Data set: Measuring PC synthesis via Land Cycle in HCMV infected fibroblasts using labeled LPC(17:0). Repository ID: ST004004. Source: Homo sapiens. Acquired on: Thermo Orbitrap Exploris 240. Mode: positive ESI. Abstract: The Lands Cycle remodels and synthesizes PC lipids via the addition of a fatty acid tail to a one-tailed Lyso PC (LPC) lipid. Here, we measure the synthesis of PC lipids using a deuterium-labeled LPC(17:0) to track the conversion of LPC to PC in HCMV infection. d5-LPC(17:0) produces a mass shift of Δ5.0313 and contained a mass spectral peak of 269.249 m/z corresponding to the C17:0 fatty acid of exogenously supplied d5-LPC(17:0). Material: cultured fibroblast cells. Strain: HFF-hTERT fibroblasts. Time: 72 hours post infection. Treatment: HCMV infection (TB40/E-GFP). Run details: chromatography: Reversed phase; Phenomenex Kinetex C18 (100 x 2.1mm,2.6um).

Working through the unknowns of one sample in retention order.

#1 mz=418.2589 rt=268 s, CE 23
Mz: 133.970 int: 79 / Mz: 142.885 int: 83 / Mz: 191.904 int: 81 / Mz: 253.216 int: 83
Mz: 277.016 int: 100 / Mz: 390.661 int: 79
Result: Tentative composition C24H36NO5+. This scan alone may not settle the call. Much of the strong signal is not assigned to this ion.

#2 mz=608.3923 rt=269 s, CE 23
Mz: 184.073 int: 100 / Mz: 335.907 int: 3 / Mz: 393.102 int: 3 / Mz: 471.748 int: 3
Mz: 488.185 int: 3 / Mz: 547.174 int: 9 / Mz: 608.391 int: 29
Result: Likely the lipid PC 22:1;O (C30H58NO9P, [M+H]+). Confidence 0.77.
Fragment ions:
  184.073: C5H15NO4P+
  608.391: precursor

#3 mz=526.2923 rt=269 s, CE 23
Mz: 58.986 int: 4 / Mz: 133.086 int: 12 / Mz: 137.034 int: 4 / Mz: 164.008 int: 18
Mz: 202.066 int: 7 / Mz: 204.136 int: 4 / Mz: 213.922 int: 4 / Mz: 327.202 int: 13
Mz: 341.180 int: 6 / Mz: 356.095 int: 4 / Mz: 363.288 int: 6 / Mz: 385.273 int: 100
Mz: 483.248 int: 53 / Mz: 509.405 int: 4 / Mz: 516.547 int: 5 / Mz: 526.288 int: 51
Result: Tentatively the lipid PE O-20:3 (C25H46NO7P, [M+Na]+). Confidence 0.51.
Fragment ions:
  164.008: C2H8NNaO4P+
  202.066: C15H8N+
  204.136: C11H19NNaO+
  363.288: C23H39O3+
  483.248: C23H41NaO7P+
  526.288: precursor

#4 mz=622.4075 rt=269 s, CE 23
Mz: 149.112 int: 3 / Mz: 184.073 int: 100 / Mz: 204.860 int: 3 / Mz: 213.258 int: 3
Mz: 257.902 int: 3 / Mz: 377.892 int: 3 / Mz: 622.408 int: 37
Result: Likely the lipid PC 23:1;O (C31H60NO9P, [M+H]+). Confidence 0.82.
Fragment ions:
  184.073: C5H15NO4P+
  622.408: precursor

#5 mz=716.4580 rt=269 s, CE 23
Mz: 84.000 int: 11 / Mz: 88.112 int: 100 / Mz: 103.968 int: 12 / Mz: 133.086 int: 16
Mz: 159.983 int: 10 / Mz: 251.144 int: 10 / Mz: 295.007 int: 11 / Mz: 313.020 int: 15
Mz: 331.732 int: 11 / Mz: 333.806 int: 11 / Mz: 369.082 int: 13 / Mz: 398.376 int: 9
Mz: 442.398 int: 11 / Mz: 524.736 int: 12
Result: Tentative composition C37H66NO12+. This scan alone may not settle the call. Confidence 0.78.
Fragment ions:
  88.112: C5H14N+
  133.086: C6H13O3+
  369.082: C16H17O10+

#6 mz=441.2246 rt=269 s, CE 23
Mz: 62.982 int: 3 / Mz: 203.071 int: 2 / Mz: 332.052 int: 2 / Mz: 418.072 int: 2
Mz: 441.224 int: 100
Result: Tentative composition C24H34NaO6+.

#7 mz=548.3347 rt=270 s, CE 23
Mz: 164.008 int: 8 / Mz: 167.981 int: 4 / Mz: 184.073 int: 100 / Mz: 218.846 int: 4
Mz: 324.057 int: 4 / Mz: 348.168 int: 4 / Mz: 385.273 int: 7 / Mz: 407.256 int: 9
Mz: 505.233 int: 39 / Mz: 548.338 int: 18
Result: Tentative composition C27H51NO8P+. This scan alone may not settle the call. Confidence 0.81. The spectrum may be mixed.
Fragment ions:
  184.073: C5H15NO4P+
  385.273: C25H37O3+
  407.256: C20H40O6P+
  548.338: precursor

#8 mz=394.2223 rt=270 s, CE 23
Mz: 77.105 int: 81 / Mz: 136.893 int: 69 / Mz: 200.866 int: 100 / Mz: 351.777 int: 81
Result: Tentative composition C21H32NO6+. This ion alone may not settle the call. Much of the strong signal is not assigned to this ion.

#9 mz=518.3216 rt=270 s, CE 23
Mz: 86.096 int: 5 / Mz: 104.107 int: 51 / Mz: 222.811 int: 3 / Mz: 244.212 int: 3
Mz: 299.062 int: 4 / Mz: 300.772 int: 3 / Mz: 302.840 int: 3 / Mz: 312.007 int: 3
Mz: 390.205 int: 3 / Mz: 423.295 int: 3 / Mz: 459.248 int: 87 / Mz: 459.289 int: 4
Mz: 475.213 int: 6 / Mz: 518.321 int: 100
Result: Likely the lipid LPC 16:0 (C24H50NO7P, [M+Na]+). Confidence 0.70.
Fragment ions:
  86.096: C5H12N+
  104.107: C5H14NO+
  459.248: C21H41NaO7P+
  518.321: precursor

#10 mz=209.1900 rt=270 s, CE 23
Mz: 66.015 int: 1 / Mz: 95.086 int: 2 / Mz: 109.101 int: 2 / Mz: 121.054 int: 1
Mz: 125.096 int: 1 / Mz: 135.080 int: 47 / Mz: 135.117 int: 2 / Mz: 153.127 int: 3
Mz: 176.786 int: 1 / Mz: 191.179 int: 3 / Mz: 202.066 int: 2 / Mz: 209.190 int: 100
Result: Tentative composition C14H25O+. This scan alone may not settle the call.

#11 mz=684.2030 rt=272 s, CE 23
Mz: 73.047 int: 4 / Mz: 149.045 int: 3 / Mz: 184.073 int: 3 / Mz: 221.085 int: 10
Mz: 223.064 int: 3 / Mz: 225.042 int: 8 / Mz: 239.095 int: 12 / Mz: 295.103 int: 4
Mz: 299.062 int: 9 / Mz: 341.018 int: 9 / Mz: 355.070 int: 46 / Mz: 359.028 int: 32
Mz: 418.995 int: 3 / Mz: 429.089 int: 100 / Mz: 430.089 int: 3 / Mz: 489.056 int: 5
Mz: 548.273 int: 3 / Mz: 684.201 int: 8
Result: Reads as siloxane background ion. Confidence 0.95.

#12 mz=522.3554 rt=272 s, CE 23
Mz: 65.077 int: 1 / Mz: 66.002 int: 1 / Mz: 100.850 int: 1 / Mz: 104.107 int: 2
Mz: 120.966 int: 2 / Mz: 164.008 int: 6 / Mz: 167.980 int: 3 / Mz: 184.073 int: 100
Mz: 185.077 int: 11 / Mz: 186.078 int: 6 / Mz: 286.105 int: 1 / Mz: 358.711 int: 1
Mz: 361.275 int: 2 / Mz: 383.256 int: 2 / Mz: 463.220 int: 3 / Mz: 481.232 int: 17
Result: Ion formula C26H53NO7P+; adduct and structure open. This scan alone may not settle the call. Confidence 0.97.
Fragment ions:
  184.073: C5H15NO4P+

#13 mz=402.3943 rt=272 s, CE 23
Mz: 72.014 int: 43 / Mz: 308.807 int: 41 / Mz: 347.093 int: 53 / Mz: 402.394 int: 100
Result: Tentative composition C24H52NO3+. This scan alone may not settle the call.

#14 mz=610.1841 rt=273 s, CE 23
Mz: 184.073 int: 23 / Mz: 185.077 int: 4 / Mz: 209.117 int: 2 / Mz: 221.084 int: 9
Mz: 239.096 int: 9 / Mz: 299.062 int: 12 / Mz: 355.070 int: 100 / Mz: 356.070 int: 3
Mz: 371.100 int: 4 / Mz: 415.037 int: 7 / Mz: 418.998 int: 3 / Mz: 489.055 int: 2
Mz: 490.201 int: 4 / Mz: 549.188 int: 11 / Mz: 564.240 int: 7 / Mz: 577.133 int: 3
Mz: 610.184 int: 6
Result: Reads as siloxane background ion. Confidence 0.95.

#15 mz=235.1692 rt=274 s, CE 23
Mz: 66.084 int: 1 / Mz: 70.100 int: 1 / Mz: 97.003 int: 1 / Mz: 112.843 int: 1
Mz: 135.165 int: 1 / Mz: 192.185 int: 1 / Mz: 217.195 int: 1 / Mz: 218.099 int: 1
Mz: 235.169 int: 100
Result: Ion formula C15H23O2+; adduct and structure open. This scan alone may not settle the call.

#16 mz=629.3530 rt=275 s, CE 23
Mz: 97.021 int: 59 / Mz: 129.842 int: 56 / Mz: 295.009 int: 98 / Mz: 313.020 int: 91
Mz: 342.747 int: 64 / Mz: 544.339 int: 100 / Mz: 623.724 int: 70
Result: Tentative composition C32H53O12+. This ion alone may not settle the call.

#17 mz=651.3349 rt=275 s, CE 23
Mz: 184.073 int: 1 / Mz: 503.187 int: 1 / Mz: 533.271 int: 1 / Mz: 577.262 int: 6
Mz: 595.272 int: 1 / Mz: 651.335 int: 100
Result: Tentative composition C32H52NaO12+. Confidence 0.51.
Fragment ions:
  184.073: C9H12O4+•
  533.271: C27H42NaO9+
  577.262: C28H42NaO11+
  595.272: C28H44NaO12+
  651.335: precursor

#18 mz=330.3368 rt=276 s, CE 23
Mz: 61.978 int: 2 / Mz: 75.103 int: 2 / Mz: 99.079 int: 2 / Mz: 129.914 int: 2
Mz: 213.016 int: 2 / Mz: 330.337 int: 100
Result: Tentative composition C20H44NO2+.

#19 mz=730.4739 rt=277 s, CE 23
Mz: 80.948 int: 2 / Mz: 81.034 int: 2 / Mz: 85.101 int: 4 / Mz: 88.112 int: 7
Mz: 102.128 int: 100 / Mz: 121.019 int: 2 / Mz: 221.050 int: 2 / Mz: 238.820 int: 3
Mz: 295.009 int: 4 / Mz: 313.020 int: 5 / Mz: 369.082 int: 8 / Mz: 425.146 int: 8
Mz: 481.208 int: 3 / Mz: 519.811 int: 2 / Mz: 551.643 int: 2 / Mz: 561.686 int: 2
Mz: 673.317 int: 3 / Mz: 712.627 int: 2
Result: No formula scored well. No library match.

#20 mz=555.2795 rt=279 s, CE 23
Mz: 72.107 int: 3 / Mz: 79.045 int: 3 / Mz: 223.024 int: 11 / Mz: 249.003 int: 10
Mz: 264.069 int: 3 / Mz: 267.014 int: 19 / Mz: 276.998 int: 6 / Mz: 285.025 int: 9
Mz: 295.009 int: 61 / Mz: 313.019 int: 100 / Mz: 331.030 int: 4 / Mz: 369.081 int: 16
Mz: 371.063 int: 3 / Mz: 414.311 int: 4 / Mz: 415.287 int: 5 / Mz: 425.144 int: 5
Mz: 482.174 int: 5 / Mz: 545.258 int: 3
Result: Tentative composition C28H43O11+. Confidence 0.50.
Fragment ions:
  223.024: C10H7O6+
  267.014: C11H7O8+
  285.025: C11H9O9+
  295.009: C12H7O9+
  313.019: C12H9O10+
  331.030: C12H11O11+
  369.081: C16H17O10+
  425.144: C20H25O10+

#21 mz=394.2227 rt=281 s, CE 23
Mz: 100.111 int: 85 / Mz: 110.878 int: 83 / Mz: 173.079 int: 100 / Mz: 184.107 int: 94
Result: Tentative composition C21H32NO6+. This scan alone may not settle the call.

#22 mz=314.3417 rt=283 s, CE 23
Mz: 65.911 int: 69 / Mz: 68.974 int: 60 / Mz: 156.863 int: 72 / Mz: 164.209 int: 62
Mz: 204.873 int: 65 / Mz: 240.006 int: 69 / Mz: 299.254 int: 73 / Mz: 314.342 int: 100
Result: Ion formula C20H44NO+; adduct and structure open. This scan alone may not settle the call. Much of the strong signal is not assigned to this ion.

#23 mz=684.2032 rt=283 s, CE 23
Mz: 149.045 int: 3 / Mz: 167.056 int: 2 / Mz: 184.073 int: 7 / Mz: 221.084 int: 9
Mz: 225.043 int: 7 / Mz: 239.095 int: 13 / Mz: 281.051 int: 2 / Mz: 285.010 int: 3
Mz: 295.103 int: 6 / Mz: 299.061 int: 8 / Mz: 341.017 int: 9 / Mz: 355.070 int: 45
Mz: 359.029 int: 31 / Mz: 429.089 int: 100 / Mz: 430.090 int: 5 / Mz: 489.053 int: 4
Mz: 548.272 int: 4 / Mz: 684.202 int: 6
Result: Reads as siloxane background ion. Confidence 0.95.

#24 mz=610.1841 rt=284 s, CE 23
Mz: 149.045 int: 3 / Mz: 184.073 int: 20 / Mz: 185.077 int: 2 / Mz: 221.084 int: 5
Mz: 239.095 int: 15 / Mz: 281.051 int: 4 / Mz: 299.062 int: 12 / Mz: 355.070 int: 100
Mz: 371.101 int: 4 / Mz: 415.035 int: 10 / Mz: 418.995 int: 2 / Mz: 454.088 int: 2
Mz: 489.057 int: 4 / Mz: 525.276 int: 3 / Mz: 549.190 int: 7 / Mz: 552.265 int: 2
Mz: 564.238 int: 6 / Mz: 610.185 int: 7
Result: Reads as siloxane background ion. Confidence 0.95.

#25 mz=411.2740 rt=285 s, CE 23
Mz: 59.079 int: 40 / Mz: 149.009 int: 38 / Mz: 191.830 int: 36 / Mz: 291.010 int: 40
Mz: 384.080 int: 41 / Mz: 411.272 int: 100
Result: Tentative composition C23H39O6+. This ion alone may not settle the call.
